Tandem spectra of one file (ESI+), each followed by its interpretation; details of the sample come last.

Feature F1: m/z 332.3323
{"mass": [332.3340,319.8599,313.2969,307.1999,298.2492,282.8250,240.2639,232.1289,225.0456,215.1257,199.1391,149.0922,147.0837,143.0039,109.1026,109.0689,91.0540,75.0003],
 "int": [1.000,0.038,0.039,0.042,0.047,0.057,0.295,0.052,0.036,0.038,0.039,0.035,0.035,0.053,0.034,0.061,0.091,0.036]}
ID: Low-mass fragments fit 91.0540 C7H7+. Formula: undetermined. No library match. RT 506 s.

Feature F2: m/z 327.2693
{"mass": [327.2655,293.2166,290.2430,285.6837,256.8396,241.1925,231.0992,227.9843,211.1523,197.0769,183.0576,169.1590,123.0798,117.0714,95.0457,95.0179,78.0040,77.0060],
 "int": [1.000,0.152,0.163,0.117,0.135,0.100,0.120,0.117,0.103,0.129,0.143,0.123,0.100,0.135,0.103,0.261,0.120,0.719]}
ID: Low-mass fragments fit 169.1590 C11H21O+. Formula: undetermined. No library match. RT 503 s.

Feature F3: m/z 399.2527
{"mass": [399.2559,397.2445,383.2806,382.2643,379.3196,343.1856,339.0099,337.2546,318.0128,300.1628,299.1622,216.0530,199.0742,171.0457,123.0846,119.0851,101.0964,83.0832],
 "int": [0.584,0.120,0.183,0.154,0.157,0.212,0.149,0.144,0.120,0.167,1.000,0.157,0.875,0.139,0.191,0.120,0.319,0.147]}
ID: Low-mass fragments fit 119.0851 C9H11+, 101.0964 C6H13O+. Formula: undetermined. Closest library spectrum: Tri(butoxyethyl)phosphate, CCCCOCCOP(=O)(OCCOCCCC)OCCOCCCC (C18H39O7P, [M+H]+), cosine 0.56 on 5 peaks; too weak to name it. RT 492 s.

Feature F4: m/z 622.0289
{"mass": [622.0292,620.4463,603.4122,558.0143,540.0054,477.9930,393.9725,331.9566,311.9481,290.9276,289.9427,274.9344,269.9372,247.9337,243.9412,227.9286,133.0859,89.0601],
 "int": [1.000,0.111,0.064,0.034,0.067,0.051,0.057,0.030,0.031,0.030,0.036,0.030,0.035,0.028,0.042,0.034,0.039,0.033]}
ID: Precursor loses CH2O2 + H2O to 558.0143. Low-mass fragments fit 89.0601 C4H9O2+. Formula: undetermined. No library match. RT 487 s.

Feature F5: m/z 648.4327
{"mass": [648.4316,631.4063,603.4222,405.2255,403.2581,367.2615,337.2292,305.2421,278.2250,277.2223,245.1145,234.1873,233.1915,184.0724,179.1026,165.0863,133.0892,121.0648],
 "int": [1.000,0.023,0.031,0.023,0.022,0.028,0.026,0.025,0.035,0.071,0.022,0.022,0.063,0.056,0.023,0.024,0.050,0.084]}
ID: Precursor loses NH3 to 631.4063. Low-mass fragments fit 121.0648 C8H9O+. Formula: undetermined. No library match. RT 528 s.

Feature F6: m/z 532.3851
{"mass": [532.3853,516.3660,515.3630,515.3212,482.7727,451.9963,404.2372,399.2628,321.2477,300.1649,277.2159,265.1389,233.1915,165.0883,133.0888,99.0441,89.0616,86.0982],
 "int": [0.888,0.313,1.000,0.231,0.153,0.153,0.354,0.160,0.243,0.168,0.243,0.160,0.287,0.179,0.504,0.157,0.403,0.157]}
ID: The ion is C28H54NO8+. A better scan would help confirm this. RT 489 s.

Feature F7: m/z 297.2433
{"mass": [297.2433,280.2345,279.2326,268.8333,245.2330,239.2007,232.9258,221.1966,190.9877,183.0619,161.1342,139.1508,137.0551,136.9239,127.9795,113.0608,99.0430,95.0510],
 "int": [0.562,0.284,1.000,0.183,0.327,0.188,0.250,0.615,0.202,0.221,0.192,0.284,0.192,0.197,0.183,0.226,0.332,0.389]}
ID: Ion formula probably C18H33O3+. Much of the strong signal is not assigned to this ion. RT 522 s.

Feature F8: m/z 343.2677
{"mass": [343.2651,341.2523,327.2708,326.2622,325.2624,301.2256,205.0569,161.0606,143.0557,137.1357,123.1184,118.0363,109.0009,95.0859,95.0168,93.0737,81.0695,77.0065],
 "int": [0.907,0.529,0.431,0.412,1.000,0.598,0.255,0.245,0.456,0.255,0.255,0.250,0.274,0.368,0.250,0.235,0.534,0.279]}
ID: Low-mass fragments fit 95.0859 C7H11+, 81.0695 C6H9+. Formula: undetermined. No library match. RT 499 s.

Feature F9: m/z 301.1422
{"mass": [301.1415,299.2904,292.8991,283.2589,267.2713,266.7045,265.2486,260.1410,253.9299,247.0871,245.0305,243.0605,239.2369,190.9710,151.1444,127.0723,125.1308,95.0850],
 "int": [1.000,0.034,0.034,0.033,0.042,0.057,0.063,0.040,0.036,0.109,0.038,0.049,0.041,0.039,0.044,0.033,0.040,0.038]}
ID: The ion is C16H22NaO4+. A better scan would help confirm this. RT 505 s.

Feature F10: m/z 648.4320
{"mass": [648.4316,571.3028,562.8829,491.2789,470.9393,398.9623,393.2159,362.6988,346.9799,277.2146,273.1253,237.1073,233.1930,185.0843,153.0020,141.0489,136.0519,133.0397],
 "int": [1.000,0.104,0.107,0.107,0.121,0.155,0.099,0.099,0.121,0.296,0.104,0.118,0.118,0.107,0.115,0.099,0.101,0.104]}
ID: Ion formula probably C33H62NO11+. The call may need more than this one scan. RT 520 s.

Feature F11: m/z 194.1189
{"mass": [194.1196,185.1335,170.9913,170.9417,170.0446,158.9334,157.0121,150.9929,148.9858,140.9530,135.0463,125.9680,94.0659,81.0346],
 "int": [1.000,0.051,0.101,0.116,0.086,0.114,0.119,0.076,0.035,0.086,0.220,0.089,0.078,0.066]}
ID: Precursor loses C3H9N to 135.0463. Low-mass fragments fit 94.0659 C6H8N+. Formula: undetermined. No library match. RT 494 s.

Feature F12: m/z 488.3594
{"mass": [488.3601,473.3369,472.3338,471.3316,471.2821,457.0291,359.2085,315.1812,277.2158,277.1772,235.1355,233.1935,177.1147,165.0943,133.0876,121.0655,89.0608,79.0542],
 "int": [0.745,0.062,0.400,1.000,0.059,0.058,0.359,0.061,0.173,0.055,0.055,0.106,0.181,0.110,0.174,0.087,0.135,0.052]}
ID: Likely CC(C)(C)CC(C)(C)c1ccc(OCCOCCOCCOCCOCCOCCO)cc1 (C26H46O7, [M+NH4]+). Likely class: Benzene and substituted derivatives. A better scan would help confirm this. RT 489 s.
Peak formulas, by exact mass: 79.0542: C6H7+; 121.0655: C8H9O+; 315.1812: C16H27O6+ (C10H23NO lost); 471.3316: C26H47O7+ (NH3 lost); 488.3601: precursor
Ranked candidates for C26H46O7 [M+NH4]+: CC(C)(C)CC(C)(C)c1ccc(OCCOCCOCCOCCOCCOCCO)cc1 (0.73); not listed (0.27)

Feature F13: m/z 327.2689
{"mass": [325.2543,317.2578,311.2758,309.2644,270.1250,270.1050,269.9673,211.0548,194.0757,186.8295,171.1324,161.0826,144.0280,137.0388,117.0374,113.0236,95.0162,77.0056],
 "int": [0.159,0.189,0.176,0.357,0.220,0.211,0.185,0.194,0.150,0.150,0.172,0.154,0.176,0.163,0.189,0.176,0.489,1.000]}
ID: Low-mass fragments fit 113.0236 C5H5O3+. Formula: undetermined. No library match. RT 506 s.

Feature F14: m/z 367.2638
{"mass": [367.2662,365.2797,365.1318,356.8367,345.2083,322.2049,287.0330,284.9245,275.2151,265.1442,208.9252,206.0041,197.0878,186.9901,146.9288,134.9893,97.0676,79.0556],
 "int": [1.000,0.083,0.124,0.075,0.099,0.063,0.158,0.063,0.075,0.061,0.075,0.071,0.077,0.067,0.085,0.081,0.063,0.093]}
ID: Precursor loses C2H7N to 322.2049. Formula: undetermined. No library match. RT 516 s.

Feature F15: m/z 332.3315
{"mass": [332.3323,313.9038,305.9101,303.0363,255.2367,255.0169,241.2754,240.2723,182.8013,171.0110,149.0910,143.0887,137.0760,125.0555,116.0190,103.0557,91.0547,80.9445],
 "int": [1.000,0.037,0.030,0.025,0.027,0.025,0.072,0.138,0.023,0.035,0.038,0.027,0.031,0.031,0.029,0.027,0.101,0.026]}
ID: Ion formula probably C23H42N+. RT 507 s.

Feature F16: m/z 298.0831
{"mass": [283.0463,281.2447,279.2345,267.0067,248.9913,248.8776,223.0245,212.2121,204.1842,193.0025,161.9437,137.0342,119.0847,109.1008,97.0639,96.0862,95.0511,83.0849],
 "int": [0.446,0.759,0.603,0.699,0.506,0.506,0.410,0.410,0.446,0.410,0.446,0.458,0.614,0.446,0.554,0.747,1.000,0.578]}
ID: Low-mass fragments fit 119.0847 C9H11+, 109.1008 C8H13+, 83.0849 C6H11+. Formula: undetermined. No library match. RT 512 s.

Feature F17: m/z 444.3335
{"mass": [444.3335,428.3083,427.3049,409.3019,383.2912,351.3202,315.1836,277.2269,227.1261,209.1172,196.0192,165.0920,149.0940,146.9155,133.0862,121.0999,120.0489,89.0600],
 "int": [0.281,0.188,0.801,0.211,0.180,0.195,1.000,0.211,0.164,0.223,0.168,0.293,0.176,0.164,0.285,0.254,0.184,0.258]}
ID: Low-mass fragments fit 133.0862 C6H13O3+, 89.0600 C4H9O2+. Formula: undetermined. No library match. RT 489 s.

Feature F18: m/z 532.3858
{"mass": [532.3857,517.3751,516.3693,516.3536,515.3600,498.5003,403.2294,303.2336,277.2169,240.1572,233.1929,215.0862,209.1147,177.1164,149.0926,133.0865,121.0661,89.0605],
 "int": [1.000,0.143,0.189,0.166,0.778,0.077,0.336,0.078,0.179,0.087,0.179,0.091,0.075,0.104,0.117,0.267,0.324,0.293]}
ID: Ion formula probably C28H54NO8+. A better scan would help confirm this. RT 488 s.
Peak formulas, by exact mass: 215.0862: C17H11+; 277.2169: C18H29O2+; 515.3600: C28H51O8+ (NH3 lost); 516.3536: C27H50NO8+ (CH4 lost); 532.3857: precursor

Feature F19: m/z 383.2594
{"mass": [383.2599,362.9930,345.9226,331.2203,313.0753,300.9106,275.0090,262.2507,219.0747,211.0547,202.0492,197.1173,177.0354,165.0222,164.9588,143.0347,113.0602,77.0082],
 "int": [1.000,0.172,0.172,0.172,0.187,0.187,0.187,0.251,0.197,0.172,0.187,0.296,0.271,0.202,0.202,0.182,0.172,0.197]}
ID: Low-mass fragments fit 113.0602 C6H9O2+. Formula: undetermined. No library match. RT 495 s.

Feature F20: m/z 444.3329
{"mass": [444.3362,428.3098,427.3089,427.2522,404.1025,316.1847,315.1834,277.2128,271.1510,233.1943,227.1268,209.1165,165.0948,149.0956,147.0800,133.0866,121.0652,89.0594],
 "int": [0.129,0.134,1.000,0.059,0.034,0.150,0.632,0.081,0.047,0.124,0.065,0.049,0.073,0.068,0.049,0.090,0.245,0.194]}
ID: Ion formula probably C24H46NO6+. RT 487 s.

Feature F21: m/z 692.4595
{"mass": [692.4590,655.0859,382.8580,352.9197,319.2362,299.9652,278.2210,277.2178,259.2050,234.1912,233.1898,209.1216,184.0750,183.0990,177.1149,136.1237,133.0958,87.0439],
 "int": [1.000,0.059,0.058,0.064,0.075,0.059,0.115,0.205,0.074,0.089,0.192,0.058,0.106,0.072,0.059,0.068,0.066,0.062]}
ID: Low-mass fragments fit 87.0439 C4H7O2+. Formula: undetermined. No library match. RT 525 s.

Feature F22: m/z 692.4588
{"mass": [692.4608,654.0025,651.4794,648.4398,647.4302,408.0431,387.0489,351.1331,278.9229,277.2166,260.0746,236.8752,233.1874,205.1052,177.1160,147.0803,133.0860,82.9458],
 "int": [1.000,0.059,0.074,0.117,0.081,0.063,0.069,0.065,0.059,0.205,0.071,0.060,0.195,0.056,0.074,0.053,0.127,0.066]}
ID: Low-mass fragments fit 133.0860 C6H13O3+. Formula: undetermined. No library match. RT 529 s.

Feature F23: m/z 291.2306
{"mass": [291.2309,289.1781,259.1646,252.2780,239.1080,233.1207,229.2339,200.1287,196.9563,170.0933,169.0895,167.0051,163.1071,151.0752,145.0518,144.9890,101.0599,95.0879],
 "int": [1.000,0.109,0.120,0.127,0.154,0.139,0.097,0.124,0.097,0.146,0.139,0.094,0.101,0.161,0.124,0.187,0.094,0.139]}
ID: Ion formula probably C19H31O2+. A better scan would help confirm this. Much of the strong signal is not assigned to this ion. RT 496 s.

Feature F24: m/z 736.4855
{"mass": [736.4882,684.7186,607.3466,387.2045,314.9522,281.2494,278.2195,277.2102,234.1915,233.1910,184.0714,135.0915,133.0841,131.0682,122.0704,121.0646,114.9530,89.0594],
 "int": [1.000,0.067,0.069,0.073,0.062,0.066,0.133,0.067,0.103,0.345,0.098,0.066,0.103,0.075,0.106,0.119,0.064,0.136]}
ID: Low-mass fragments fit 135.0915 C8H11N2+, 122.0704 C6H8N3+, 89.0594 C4H9O2+. Formula: undetermined. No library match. RT 524 s.

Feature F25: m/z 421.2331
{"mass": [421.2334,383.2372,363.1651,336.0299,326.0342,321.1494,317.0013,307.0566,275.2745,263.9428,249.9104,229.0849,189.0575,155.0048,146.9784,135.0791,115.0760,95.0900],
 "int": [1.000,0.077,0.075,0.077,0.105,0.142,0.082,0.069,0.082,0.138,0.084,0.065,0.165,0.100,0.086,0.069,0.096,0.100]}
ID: Ion formula probably C18H39NaO7P+. A better scan would help confirm this. RT 494 s.

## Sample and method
MS platform: maXis 4G
Study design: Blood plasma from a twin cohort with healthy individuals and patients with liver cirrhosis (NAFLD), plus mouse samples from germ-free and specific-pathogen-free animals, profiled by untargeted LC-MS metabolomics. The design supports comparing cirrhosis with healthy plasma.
Run type: blank
Study: Nobel twin study blood plasma
Tags: blood, serum, twins, NAFLD, Cirrhosis
